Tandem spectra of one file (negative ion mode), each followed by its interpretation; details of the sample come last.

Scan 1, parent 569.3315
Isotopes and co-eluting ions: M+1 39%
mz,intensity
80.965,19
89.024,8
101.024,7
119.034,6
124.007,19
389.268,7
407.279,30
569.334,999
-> Likely formula C30H50O10 ([M-H]-, ion C30H49O10-). Retention time: 254 s. Collision energy 30.
Fragment ions: 569.334 C30H49O10- (precursor) | 407.279 C24H39O5- loss of C6H10O5 | 389.268 C24H37O4- loss of C6H12O6 | 119.034 C4H7O4- | 101.024 C4H5O3- | 89.024 C3H5O3-
Structure candidates for C30H50O10 [M-H]-, most likely first: CC(CCC(=O)O)C1CCC2C3C(O)C(O)C4CC(OC5OC(CO)C(O)C(O)C5O)CCC4(C)C3CCC12C, p=20% | CCCCC(CCCCCCCCCCCCC(=O)c1c(O)cc(O)cc1O)OC1OC(CO)C(O)C(O)C1O, p=3% | something else, p=77%

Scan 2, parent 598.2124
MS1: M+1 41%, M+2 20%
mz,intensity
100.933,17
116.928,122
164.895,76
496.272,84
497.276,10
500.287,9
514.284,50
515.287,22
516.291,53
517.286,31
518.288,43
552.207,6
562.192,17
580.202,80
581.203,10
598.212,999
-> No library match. Formula: undetermined. Precursor loses H2O to 580.202, 2 H2O to 562.192. Retention time: 254 s. Collision energy 30.

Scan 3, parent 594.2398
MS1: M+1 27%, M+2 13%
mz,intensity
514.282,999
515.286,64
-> Likely formula C26H45NO10S2 ([M-H]-, ion C26H44NO10S2-). Retention time: 255 s. Collision energy 30.
Fragment ions: 514.282 C26H44NO7S- loss of SO3
Structure candidates for C26H45NO10S2 [M-H]-, most likely first: CC(CCC(=O)NCCS(=O)(=O)O)C1CCC2C3C(OS(=O)(=O)O)CC4CC(O)CCC4(C)C3CC(O)C12C, p=12% | CC(CCC(=O)NCCS(=O)(=O)O)C1CCC2C3C(OS(=O)(=O)O)C(O)C4CC(O)CCC4(C)C3CCC12C, p=10% | 3-Sulfocholyltaurine, CC(CCC(=O)NCCS(=O)(=O)O)C1CCC2C3C(O)CC4CC(OS(=O)(=O)O)CCC4(C)C3CC(O)C12C, p=10% | something else, p=68%

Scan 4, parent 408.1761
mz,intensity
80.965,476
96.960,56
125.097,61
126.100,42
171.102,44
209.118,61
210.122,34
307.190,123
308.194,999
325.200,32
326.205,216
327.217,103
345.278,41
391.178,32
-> Best ion formula, uncertain: C18H31O8S-. What was isolated is the M+1 isotope of that ion. Retention time: 258 s. Collision energy 30.

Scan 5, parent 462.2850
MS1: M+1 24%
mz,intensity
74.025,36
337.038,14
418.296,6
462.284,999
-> Best ion formula, uncertain: C26H40NO6-. Likely class: Steroids and steroid derivatives. Retention time: 259 s. Collision energy 30.
Fragment ions: 462.284 C26H40NO6- (precursor) | 418.296 C25H40NO4- loss of CO2 | 74.025 C2H4NO2-
Structure candidates for C26H41NO6 [M-H]-, most likely first: 7-oxo-glycodeoxycholate, CC(CCC(=O)NCC(=O)O)C1CCC2C3C(=O)CC4CC(O)CCC4(C)C3CC(O)C12C, p=33% | something else, p=67%

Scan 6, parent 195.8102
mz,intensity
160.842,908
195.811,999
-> Likely inorganic or metal-containing ion. Retention time: 261 s. Collision energy 30.

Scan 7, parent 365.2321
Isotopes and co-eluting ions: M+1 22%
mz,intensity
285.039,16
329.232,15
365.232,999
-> Ion formula C21H33O5-; adduct and structure open. This scan alone may not settle the call. Retention time: 263 s. Collision energy 30.

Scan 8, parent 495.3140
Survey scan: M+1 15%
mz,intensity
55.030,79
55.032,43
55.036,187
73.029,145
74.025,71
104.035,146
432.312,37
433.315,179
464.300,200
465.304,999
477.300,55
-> Ion formula C27H44NO7-; adduct and structure open. What was isolated is the M+1 isotope of that ion. Retention time: 264 s. Collision energy 30.

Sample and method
Sample origin: Mus musculus
Acquired on: Thermo Orbitrap Exploris 120
Study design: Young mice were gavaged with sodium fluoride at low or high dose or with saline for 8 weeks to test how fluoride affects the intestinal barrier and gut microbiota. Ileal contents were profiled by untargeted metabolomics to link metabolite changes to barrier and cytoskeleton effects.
Strain: C57BL/6J
Material: ileal contents
Treatment: sodium fluoride (gavage)
Dose: 12 mg/kg
Time: 8 weeks
Extract: 80% methanol-water
Study: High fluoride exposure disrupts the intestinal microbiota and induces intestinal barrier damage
